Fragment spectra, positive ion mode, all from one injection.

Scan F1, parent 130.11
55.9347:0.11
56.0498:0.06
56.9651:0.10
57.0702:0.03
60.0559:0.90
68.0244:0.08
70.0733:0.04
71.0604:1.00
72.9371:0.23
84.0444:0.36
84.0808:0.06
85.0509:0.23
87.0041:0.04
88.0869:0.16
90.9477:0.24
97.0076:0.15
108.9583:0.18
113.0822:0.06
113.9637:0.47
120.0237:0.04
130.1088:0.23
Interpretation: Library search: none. Formula: undetermined. Low-mass fragments fit 113.0822 C4H9N4+, 88.0869 C3H10N3+, 84.0808 C5H10N+, 71.0604 C3H7N2+, 56.0498 C3H6N+. Retention time: 39.2 min.

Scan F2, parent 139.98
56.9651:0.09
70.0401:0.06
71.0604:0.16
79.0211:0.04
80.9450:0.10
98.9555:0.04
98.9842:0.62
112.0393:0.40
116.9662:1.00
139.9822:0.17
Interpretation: Reads as inorganic or metal-containing ion. (p = 0.80). Retention time: 39.2 min.

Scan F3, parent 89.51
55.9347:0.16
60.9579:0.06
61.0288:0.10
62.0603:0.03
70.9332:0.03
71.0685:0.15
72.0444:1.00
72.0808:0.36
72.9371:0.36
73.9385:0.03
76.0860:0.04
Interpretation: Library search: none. Formula: undetermined. Retention time: 39.2 min.

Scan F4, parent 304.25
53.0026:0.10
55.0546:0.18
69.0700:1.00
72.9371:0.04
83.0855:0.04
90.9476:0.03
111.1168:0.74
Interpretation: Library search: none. Formula: undetermined. Low-mass fragments fit 111.1168 C8H15+, 69.0700 C5H9+, 55.0546 C4H7+. Retention time: 39.2 min.

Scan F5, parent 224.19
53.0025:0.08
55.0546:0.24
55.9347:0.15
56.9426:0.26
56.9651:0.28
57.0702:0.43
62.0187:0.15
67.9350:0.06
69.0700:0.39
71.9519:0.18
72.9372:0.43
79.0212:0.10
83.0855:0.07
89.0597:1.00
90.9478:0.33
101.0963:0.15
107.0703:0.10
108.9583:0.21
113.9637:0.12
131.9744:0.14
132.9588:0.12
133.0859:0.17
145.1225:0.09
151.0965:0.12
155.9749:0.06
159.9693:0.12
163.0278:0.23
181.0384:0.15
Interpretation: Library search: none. Formula: undetermined. Retention time: 39.2 min.

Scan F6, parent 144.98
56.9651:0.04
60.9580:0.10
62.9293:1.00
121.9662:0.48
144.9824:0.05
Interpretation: Reads as inorganic or metal-containing ion. (p = 0.80). Retention time: 39.2 min.

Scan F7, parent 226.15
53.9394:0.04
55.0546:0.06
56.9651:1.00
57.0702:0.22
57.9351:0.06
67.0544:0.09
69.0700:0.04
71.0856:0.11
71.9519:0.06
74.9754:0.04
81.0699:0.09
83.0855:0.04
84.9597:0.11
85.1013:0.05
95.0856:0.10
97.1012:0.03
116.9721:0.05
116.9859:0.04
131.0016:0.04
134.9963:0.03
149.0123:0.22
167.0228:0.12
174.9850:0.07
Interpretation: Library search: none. Formula: undetermined. Retention time: 39.3 min.

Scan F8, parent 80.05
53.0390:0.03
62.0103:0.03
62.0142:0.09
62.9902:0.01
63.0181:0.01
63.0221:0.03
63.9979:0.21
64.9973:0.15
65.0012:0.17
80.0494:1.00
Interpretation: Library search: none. Formula: undetermined. Low-mass fragments fit 53.0390 C4H5+. Retention time: 39.3 min.

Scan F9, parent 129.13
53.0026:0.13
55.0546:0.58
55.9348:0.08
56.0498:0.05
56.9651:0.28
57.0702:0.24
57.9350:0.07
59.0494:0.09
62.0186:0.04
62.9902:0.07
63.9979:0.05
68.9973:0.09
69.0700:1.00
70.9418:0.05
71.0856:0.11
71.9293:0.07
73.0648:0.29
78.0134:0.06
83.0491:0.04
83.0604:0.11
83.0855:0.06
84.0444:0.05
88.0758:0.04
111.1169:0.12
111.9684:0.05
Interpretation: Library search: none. Formula: undetermined. Retention time: 39.3 min.

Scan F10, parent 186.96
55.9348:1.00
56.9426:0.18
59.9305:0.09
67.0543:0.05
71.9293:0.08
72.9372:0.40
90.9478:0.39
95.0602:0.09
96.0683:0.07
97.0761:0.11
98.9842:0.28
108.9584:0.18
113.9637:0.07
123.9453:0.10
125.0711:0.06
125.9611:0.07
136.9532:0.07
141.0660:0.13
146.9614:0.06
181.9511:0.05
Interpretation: Reads as inorganic or metal-containing ion. (p = 0.80). Retention time: 39.3 min.

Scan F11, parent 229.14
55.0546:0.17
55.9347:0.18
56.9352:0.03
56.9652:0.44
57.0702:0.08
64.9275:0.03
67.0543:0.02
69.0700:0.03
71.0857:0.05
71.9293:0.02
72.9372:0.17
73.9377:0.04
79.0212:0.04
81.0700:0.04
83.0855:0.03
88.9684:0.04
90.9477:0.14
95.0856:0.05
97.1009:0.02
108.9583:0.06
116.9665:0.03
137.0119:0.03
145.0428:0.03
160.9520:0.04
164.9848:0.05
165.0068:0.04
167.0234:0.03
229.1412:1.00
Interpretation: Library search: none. Formula: undetermined. Low-mass fragments fit 71.0857 C5H11+, 57.0702 C4H9+. Retention time: 39.3 min.

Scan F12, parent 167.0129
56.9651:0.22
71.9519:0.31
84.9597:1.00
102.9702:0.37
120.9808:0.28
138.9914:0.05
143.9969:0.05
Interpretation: Probably not a sample metabolite as such: calcium adduct ion, CaC5H7N2O2+. (p = 0.75). Retention time: 39.3 min.

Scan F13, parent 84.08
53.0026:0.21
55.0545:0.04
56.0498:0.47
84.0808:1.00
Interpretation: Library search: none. Formula: undetermined. Low-mass fragments fit 56.0498 C3H6N+, 55.0545 C4H7+. Retention time: 39.3 min.

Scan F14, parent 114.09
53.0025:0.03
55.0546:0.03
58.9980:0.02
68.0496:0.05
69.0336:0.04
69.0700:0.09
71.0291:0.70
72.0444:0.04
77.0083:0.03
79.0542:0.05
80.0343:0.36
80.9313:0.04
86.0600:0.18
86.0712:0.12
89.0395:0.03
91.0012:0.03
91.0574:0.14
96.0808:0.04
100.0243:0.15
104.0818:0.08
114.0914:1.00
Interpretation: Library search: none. Formula: undetermined. Low-mass fragments fit 96.0808 C6H10N+, 86.0712 C3H8N3+, 86.0600 C4H8NO+, 72.0444 C3H6NO+, 69.0700 C5H9+, 69.0336 C4H5O+, 68.0496 C4H6N+. Retention time: 39.3 min.

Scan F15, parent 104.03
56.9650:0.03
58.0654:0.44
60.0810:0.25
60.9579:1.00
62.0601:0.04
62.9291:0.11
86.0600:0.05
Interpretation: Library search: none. Formula: undetermined. Retention time: 39.4 min.

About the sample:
Instrument: Q Exactive
This injection: run type: standard; material: metabolite standard mixture 3 (sugars, organic acids, phosphates, nucleotides); method: MS/MS fragmentation, positive mode
Study: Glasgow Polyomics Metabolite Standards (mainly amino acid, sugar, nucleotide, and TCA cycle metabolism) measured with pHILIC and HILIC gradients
